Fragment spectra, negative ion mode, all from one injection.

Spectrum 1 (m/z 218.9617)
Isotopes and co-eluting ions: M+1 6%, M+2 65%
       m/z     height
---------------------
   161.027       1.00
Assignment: Best ion formula, uncertain: C8H5Cl2O3-. A better scan would help confirm this. Much of the strong signal is not assigned to this ion. Observed at 52.5 min. CE 35.

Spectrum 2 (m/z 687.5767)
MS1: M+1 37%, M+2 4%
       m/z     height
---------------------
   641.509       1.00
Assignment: Reads as inorganic or metal-containing ion. A better scan would help confirm this. Confidence 0.78. Observed at 52.5 min. CE 35.

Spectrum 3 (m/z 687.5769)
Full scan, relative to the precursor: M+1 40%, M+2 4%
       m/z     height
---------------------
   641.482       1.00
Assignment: Reads as inorganic or metal-containing ion. A better scan would help confirm this. Confidence 0.78. Observed at 52.6 min. CE 35.

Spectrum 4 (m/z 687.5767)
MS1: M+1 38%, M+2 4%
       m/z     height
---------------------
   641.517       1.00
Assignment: Reads as inorganic or metal-containing ion. A better scan would help confirm this. Confidence 0.78. Observed at 52.5 min. CE 35.

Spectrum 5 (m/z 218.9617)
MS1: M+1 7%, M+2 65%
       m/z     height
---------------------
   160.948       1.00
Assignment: Best ion formula, uncertain: C8H5Cl2O3-. Much of the strong signal is not assigned to this ion. Observed at 52.6 min. CE 35.

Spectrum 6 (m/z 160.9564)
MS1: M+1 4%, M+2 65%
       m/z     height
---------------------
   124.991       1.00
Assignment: Best ion formula, uncertain: C6H3Cl2O-. May be an in-source fragment. Much of the strong signal is not assigned to this ion. Observed at 52.6 min. CE 35.

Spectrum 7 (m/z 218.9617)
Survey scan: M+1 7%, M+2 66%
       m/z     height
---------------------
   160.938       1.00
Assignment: Best ion formula, uncertain: C8H5Cl2O3-. Much of the strong signal is not assigned to this ion. Observed at 52.5 min. CE 35.

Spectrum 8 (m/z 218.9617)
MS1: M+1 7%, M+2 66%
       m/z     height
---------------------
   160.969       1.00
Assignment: Best ion formula, uncertain: C8H5Cl2O3-. Much of the strong signal is not assigned to this ion. Observed at 52.6 min. CE 35.

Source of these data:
Listed for the study as a whole: Jatropha curcas, blank sample
Mass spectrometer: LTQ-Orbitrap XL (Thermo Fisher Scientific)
Sample: isolate: KDRI2022_SE15_JC0002; tissue: fruit; dev stage: stage 2; organism: Jatropha curcas
Data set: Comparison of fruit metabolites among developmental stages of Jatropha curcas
